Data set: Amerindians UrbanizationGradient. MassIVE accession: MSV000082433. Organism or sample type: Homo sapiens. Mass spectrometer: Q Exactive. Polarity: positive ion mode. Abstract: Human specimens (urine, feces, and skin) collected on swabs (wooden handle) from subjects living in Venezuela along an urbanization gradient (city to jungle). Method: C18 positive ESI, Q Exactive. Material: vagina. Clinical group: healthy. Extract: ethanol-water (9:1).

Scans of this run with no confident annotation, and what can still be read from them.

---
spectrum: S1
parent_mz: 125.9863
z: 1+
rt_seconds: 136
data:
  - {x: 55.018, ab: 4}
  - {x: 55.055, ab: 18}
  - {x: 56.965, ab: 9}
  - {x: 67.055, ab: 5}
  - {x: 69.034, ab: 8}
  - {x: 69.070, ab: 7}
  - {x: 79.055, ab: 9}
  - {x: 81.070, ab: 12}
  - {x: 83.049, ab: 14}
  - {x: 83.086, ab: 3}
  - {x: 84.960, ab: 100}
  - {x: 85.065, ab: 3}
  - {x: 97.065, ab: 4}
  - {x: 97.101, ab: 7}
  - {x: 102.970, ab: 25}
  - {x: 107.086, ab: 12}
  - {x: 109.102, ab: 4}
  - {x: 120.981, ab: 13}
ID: Formula: undetermined. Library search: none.

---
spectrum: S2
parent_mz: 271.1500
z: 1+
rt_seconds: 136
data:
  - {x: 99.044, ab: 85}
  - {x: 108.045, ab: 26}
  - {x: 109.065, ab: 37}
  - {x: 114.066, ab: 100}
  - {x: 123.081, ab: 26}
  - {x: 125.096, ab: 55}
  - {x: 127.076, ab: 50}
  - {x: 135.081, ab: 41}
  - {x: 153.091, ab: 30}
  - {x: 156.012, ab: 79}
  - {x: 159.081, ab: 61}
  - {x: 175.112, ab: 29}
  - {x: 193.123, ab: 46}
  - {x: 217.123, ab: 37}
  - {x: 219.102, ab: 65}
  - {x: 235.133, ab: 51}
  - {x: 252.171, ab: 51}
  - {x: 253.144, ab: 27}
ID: Formula: undetermined. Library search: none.

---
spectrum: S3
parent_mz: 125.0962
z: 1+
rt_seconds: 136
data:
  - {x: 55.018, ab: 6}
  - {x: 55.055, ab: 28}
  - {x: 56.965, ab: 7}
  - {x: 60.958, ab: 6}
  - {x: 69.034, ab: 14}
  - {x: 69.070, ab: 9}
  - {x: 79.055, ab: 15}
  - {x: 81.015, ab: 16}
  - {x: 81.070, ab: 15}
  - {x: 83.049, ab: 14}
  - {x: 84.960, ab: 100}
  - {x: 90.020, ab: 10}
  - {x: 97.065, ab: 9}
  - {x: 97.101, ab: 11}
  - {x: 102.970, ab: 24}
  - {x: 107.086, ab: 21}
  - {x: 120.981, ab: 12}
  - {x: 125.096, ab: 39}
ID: Tentative composition C8H13O+. Possibly formed in the source.

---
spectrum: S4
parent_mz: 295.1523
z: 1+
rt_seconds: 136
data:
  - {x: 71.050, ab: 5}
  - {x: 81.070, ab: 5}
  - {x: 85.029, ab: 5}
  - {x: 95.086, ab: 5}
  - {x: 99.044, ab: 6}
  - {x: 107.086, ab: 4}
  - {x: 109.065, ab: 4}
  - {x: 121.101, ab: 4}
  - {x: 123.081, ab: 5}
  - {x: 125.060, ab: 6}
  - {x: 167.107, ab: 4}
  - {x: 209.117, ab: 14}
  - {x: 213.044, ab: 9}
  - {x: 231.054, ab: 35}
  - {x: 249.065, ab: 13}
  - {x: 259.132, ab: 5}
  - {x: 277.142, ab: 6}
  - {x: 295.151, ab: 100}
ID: Likely formula C14H24O5 ([M+Na]+, ion C14H24NaO5+). This scan alone may not settle the call. (p = 0.75).
Fragment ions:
  71.050 = C4H7O+
  81.070 = C6H9+
  85.029 = C4H5O2+
  95.086 = C7H11+
  99.044 = C5H7O2+
  107.086 = C8H11+
  109.065 = C7H9O+
  125.060 = C7H9O2+
  167.107 = C10H15O2+
  209.117 = C12H17O3+
  277.142 = C14H22NaO4+
  295.151 = C14H24NaO5+ precursor

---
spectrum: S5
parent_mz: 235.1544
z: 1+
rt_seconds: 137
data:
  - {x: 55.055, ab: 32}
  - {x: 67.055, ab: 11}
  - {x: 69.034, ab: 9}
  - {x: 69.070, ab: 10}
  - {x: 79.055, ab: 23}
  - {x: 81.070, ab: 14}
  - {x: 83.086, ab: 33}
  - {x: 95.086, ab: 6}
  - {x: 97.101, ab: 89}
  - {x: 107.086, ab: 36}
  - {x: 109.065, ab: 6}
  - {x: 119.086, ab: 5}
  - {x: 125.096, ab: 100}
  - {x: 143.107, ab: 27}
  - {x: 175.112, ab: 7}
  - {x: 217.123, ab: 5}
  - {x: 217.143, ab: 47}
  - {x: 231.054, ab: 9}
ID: Tentatively the lipid MG 8:0;O (C11H22O5, [M+H]+). (p = 0.76).
Fragment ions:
  55.055 = C4H7+
  67.055 = C5H7+
  69.034 = C4H5O+
  69.070 = C5H9+
  79.055 = C6H7+
  81.070 = C6H9+
  83.086 = C6H11+
  95.086 = C7H11+
  97.101 = C7H13+
  107.086 = C8H11+
  109.065 = C7H9O+
  119.086 = C9H11+
  143.107 = C8H15O2+
  217.143 = C11H21O4+

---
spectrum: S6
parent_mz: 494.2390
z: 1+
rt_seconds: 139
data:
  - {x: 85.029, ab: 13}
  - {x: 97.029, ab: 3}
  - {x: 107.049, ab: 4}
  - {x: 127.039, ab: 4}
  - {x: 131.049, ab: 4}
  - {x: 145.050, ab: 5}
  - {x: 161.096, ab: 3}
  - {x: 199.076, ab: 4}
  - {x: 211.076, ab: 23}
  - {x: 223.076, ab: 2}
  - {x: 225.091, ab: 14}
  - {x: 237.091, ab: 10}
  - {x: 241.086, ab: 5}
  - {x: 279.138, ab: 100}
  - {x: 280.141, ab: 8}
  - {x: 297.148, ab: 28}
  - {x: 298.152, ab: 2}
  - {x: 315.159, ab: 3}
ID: Likely formula C25H32O9 ([M+NH4]+, ion C25H36NO9+). Much of the strong signal is not assigned to this ion.

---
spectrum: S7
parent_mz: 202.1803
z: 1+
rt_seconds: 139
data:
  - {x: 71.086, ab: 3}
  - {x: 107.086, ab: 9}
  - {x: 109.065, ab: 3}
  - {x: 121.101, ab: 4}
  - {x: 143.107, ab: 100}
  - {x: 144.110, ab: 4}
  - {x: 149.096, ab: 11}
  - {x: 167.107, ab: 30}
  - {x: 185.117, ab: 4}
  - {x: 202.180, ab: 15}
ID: [M]+ of C11H24NO2, probably Hexanoylcholine, CCCCCC(=O)OCC[N+](C)(C)C. Class: Organonitrogen compounds. (p = 0.72).
Fragment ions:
  107.086 = C8H11+
  143.107 = C8H15O2+
  202.180 = C11H24NO2+ precursor
Possible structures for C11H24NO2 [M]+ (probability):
  0.72 Hexanoylcholine, CCCCCC(=O)OCC[N+](C)(C)C
  0.28 none of these

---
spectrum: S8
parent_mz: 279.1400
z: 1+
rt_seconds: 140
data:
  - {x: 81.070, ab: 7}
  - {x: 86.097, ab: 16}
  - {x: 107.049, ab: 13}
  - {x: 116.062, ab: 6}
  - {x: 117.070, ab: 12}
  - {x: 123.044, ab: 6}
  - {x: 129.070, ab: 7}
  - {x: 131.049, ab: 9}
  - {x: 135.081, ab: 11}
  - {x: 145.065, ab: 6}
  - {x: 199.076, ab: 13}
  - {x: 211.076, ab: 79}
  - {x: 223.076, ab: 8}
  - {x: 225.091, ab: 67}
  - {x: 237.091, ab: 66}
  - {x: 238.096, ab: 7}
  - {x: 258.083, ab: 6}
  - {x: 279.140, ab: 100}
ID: Small ions: 129.070 C10H9+, 117.070 C9H9+, 81.070 C6H9+. Formula: undetermined. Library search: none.

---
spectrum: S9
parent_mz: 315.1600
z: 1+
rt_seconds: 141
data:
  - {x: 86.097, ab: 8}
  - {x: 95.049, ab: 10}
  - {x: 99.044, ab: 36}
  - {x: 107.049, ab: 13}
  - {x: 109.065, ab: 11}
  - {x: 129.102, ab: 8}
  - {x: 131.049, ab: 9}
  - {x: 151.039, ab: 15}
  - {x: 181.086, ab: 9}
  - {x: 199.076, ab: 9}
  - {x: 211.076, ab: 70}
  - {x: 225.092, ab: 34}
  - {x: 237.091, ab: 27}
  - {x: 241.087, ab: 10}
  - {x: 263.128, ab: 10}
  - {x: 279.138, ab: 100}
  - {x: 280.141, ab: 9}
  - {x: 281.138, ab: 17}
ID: Likely formula C19H22O4 ([M+H]+, ion C19H23O4+). (p = 0.79).
Fragment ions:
  95.049 = C6H7O+
  99.044 = C5H7O2+
  107.049 = C7H7O+
  109.065 = C7H9O+
  131.049 = C9H7O+
  151.039 = C8H7O3+
  181.086 = C10H13O3+
  199.076 = C13H11O2+
  211.076 = C14H11O2+
  225.092 = C15H13O2+
  237.091 = C16H13O2+
  241.087 = C15H13O3+
  263.128 = C15H19O4+
  279.138 = C19H19O2+

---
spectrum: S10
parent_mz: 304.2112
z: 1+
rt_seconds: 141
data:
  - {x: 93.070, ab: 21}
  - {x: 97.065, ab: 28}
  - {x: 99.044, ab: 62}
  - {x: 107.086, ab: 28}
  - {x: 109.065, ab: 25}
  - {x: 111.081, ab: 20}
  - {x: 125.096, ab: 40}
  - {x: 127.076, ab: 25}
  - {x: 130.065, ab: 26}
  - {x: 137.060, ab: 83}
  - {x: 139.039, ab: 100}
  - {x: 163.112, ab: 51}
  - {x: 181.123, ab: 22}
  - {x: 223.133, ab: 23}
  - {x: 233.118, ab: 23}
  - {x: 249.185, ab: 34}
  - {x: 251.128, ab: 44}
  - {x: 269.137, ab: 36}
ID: Tentatively the lipid CAR 8:0;O (C15H29NO5, [M+H]+). This scan alone may not settle the call. (p = 0.64).
Fragment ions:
  93.070 = C7H9+
  97.065 = C6H9O+
  99.044 = C5H7O2+
  107.086 = C8H11+
  109.065 = C7H9O+
  111.081 = C7H11O+
  127.076 = C7H11O2+
  130.065 = C9H8N+
  137.060 = C8H9O2+
  139.039 = C7H7O3+
  163.112 = C11H15O+
  223.133 = C13H19O3+

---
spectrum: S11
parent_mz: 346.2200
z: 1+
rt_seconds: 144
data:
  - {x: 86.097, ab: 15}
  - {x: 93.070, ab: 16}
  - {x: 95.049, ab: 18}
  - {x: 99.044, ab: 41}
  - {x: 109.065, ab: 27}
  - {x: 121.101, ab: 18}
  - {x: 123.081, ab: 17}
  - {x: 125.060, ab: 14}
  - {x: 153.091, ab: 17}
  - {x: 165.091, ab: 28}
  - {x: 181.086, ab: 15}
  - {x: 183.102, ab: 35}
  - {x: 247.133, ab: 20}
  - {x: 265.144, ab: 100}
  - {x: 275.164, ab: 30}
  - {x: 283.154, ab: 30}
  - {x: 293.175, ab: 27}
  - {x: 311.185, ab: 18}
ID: Likely formula C17H28O6 ([M+NH4]+, ion C17H32NO6+). This scan alone may not settle the call. (p = 0.85).
Fragment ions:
  93.070 = C7H9+
  95.049 = C6H7O+
  99.044 = C5H7O2+
  109.065 = C7H9O+
  125.060 = C7H9O2+
  153.091 = C9H13O2+
  165.091 = C10H13O2+
  181.086 = C10H13O3+
  183.102 = C10H15O3+
  247.133 = C15H19O3+
  265.144 = C15H21O4+
  275.164 = C17H23O3+
  283.154 = C15H23O5+
  293.175 = C17H25O4+
  311.185 = C17H27O5+

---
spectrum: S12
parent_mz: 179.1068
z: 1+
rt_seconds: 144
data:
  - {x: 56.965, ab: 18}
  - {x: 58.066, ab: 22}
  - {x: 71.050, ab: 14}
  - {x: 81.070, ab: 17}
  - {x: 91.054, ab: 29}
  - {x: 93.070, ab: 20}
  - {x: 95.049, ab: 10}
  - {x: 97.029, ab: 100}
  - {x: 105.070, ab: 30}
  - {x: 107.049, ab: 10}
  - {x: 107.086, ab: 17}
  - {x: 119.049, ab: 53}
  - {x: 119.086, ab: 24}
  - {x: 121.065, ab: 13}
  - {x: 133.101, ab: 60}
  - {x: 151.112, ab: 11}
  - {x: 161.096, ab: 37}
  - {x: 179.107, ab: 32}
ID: Likely formula C11H14O2 ([M+H]+, ion C11H15O2+). (p = 0.81).
Fragment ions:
  71.050 = C4H7O+
  81.070 = C6H9+
  91.054 = C7H7+
  93.070 = C7H9+
  95.049 = C6H7O+
  97.029 = C5H5O2+
  105.070 = C8H9+
  107.049 = C7H7O+
  107.086 = C8H11+
  119.049 = C8H7O+
  119.086 = C9H11+
  121.065 = C8H9O+
  151.112 = C10H15O+
  161.096 = C11H13O+
  179.107 = C11H15O2+ precursor

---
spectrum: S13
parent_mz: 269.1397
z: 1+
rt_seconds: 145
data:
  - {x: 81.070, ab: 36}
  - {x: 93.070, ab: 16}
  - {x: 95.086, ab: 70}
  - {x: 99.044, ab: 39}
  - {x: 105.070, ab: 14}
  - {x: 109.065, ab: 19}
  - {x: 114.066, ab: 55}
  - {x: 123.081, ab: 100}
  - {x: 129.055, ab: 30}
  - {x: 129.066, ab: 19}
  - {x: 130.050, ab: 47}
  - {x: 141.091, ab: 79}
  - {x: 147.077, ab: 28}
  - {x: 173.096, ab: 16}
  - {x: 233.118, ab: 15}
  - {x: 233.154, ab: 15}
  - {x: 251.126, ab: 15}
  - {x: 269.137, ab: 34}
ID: Likely formula C14H20O5 ([M+H]+, ion C14H21O5+). (p = 0.86).
Fragment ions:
  81.070 = C6H9+
  93.070 = C7H9+
  95.086 = C7H11+
  99.044 = C5H7O2+
  105.070 = C8H9+
  109.065 = C7H9O+
  129.055 = C6H9O3+
  141.091 = C8H13O2+
  173.096 = C12H13O+
  233.118 = C14H17O3+
  269.137 = C14H21O5+ precursor
Possible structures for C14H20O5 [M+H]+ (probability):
  0.12 CC1(C2CCC(C3(C)CCC(=O)O3)O2)CCC(=O)O1
  0.88 none of these

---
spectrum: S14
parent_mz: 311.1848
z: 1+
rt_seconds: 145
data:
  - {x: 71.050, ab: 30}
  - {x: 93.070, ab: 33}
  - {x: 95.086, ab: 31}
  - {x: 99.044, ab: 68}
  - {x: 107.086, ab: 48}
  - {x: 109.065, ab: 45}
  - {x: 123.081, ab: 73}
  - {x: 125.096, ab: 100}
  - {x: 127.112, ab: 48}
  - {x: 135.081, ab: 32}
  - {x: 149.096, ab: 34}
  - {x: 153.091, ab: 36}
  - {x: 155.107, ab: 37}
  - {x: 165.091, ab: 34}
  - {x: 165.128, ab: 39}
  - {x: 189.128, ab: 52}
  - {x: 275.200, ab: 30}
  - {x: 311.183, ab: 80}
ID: Neutral losses: C6H10O4 to 165.128. Ranked ion formulas (unconfirmed): C17H27O5+ (score 0.87, explains 96%). Assuming C17H27O5+: assigned ions: 189.128 C13H17O+, 165.128 C11H17O+, 165.091 C10H13O2+, 155.107 C9H15O2+, 153.091 C9H13O2+, 149.096 C10H13O+, 127.112 C8H15O+, 109.065 C7H9O+, 107.086 C8H11+, 99.044 C5H7O2+, 95.086 C7H11+, 93.070 C7H9+, 71.050 C4H7O+. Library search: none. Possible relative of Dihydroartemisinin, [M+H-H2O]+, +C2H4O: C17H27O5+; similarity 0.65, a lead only.

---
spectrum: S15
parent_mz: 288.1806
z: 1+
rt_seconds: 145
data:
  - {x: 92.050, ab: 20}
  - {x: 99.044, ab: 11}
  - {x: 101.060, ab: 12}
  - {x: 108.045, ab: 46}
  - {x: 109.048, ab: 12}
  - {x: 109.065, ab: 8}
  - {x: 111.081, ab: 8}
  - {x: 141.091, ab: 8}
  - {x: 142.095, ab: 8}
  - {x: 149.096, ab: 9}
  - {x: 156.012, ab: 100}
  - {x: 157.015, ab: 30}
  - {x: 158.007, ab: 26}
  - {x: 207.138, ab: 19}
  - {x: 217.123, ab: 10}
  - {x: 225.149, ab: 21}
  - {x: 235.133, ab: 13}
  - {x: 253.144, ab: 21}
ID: Likely formula C14H25NO5 ([M+H]+, ion C14H26NO5+). Class: Carboxylic acids and derivatives. This scan alone may not settle the call. (p = 0.81).
Fragment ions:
  92.050 = C6H6N+
  99.044 = C5H7O2+
  101.060 = C5H9O2+
  108.045 = C6H6NO+
  109.065 = C7H9O+
  111.081 = C7H11O+
  141.091 = C8H13O2+
  149.096 = C10H13O+
  207.138 = C13H19O2+
  217.123 = C14H17O2+
  225.149 = C13H21O3+
  235.133 = C14H19O3+
  253.144 = C14H21O4+

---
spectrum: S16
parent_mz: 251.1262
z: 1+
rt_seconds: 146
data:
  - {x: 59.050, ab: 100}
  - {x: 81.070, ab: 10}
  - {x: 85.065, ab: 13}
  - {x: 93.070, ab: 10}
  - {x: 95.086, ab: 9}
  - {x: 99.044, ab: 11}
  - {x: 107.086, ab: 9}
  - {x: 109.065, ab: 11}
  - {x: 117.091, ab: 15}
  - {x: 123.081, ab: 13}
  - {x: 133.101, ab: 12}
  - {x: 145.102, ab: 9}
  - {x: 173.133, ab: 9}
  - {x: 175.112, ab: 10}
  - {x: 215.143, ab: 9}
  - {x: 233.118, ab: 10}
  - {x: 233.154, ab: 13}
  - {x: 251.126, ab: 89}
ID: Ranked ion formulas (unconfirmed): C14H19O4+ (score 0.81, explains 91%). Top candidate: [M+H]+ of C14H18O4. Assuming C14H19O4+: peaks explained: 233.118 C14H17O3+, 175.112 C12H15O+, 173.133 C13H17+, 145.102 C11H13+, 117.091 C6H13O2+, 109.065 C7H9O+, 107.086 C8H11+, 99.044 C5H7O2+, 95.086 C7H11+, 93.070 C7H9+, 85.065 C5H9O+, 81.070 C6H9+, 59.050 C3H7O+. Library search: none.

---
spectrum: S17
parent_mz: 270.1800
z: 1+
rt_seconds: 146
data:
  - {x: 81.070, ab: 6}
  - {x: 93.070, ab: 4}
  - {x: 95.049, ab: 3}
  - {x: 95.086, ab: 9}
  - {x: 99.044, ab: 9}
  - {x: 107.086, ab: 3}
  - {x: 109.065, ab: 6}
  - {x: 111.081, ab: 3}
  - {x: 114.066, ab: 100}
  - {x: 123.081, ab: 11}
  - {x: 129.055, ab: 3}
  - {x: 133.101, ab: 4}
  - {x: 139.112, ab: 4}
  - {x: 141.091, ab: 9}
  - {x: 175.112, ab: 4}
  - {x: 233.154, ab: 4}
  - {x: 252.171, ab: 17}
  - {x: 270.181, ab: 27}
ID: Likely formula C13H23N3O3 ([M+H]+, ion C13H24N3O3+). (p = 0.72).
Fragment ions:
  81.070 = C6H9+
  95.086 = C7H11+
  99.044 = C5H7O2+
  109.065 = C7H9O+
  114.066 = C4H8N3O+
  139.112 = C9H15O+
  141.091 = C8H13O2+
  252.171 = C13H22N3O2+
  270.181 = C13H24N3O3+ precursor

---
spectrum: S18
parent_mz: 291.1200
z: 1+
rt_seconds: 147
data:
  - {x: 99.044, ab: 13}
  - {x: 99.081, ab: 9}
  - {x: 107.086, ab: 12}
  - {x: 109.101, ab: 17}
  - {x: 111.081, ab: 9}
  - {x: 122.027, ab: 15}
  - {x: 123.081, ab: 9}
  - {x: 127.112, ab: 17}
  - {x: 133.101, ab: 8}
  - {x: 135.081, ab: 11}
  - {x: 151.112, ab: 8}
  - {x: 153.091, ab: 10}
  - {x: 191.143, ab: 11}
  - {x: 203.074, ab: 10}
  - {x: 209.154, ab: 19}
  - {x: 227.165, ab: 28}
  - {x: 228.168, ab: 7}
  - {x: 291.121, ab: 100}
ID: Likely formula C14H20O5 ([M+Na]+, ion C14H20NaO5+). (p = 0.71).
Fragment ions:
  99.044 = C5H7O2+
  99.081 = C6H11O+
  107.086 = C8H11+
  109.101 = C8H13+
  111.081 = C7H11O+
  127.112 = C8H15O+
  151.112 = C10H15O+
  153.091 = C9H13O2+
  291.121 = C14H20NaO5+ precursor

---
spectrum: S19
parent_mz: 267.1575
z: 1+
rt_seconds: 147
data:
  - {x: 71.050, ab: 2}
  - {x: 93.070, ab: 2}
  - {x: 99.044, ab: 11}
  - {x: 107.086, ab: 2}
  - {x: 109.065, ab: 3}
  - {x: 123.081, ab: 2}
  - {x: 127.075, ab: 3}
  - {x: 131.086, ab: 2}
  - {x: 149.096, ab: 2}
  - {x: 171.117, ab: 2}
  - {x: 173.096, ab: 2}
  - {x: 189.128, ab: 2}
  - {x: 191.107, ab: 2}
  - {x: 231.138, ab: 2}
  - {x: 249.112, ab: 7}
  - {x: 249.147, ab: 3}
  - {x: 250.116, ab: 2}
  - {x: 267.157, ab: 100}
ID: Neutral losses: H2O to 249.147. Small ions: 131.086 C10H11+, 107.086 C8H11+, 93.070 C7H9+, 71.050 C4H7O+. Formula: undetermined. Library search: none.

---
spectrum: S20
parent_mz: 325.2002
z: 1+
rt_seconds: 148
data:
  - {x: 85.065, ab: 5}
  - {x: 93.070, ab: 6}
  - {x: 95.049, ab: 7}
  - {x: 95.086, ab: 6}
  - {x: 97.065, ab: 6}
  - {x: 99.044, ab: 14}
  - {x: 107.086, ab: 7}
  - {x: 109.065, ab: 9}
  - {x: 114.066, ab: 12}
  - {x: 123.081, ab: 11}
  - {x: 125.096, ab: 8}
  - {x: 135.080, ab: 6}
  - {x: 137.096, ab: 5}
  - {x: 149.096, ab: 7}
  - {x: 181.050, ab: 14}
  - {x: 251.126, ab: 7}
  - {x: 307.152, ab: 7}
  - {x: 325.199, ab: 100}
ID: Likely formula C18H28O5 ([M+H]+, ion C18H29O5+). This scan alone may not settle the call. (p = 0.75).
Fragment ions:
  85.065 = C5H9O+
  93.070 = C7H9+
  95.049 = C6H7O+
  95.086 = C7H11+
  97.065 = C6H9O+
  99.044 = C5H7O2+
  107.086 = C8H11+
  109.065 = C7H9O+
  137.096 = C9H13O+
  149.096 = C10H13O+
  181.050 = C9H9O4+
  325.199 = C18H29O5+ precursor

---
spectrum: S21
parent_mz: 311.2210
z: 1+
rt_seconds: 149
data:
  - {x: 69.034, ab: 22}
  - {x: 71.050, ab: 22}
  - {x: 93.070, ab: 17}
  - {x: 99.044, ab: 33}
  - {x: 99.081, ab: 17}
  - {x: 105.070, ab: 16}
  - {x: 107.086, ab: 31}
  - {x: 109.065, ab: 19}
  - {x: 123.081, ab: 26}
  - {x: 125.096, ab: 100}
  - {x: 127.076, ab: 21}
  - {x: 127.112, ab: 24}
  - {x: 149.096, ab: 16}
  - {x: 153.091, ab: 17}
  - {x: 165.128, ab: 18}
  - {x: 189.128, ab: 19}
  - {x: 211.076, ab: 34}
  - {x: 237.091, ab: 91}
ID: Tentatively the lipid FA 18:3;O2 (C18H30O4, [M+H]+). (p = 0.57).
Fragment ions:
  69.034 = C4H5O+
  71.050 = C4H7O+
  93.070 = C7H9+
  99.044 = C5H7O2+
  99.081 = C6H11O+
  105.070 = C8H9+
  107.086 = C8H11+
  109.065 = C7H9O+
  127.076 = C7H11O2+
  127.112 = C8H15O+
  149.096 = C10H13O+
  153.091 = C9H13O2+
  165.128 = C11H17O+

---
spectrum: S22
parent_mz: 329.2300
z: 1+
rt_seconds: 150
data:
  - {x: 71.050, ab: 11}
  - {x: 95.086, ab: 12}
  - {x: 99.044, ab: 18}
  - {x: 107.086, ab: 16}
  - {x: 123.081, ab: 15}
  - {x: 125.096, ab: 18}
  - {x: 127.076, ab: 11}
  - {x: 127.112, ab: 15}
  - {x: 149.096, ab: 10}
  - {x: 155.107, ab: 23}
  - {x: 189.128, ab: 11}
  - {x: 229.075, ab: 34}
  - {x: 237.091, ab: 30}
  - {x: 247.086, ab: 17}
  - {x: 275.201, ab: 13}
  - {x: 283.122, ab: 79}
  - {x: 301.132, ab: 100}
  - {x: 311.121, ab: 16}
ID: Tentative composition C18H33O5+. This ion alone may not settle the call. Much of the strong signal is not assigned to this ion.

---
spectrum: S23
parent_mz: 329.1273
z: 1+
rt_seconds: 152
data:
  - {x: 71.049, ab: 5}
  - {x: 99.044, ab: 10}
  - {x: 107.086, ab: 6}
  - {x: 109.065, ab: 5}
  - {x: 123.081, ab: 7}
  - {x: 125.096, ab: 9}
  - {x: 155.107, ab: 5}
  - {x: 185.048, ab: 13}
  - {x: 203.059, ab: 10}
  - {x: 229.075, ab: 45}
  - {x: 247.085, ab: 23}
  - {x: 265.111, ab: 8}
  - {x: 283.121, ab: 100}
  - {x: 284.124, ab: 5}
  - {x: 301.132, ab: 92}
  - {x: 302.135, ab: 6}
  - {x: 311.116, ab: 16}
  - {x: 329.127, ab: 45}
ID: Reads as metal adduct ion. This scan alone may not settle the call. (p = 0.74)

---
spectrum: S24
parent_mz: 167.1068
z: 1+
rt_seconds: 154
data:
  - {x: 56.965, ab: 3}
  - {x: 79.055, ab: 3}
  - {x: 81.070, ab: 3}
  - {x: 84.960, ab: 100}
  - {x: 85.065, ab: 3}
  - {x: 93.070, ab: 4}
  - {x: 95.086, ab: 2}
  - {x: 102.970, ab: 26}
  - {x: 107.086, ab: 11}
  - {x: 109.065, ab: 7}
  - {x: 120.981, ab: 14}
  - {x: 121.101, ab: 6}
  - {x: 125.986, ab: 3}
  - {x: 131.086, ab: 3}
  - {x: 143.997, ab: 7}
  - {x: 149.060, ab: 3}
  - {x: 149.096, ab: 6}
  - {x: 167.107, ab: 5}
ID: Likely formula C10H14O2 ([M+H]+, ion C10H15O2+). Much of the strong signal is not assigned to this ion.

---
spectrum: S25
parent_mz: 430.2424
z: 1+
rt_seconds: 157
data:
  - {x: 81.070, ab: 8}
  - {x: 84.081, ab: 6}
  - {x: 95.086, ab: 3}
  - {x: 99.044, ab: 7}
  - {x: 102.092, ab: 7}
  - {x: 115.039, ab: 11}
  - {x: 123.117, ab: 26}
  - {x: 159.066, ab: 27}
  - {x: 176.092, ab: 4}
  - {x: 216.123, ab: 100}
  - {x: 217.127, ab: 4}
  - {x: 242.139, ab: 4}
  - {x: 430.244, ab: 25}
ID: [M+H]+ of C21H35NO8, probably COC(=O)CCC(=O)OCCN1C(C)(C)CC(OC(=O)CCC(=O)OC)CC1(C)C. Class: Carboxylic acids and derivatives. (p = 0.77).
Fragment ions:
  81.070 = C6H9+
  84.081 = C5H10N+ tetrahydropyridinium (piperidine type)
  99.044 = C5H7O2+
  102.092 = C5H12NO+
  115.039 = C5H7O3+
  123.117 = C9H15+
  159.066 = C7H11O4+
  176.092 = C7H14NO4+
  216.123 = C10H18NO4+
  242.139 = C12H20NO4+
  430.244 = C21H36NO8+ precursor
Possible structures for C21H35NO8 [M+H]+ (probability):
  0.77 COC(=O)CCC(=O)OCCN1C(C)(C)CC(OC(=O)CCC(=O)OC)CC1(C)C
  0.23 none of these
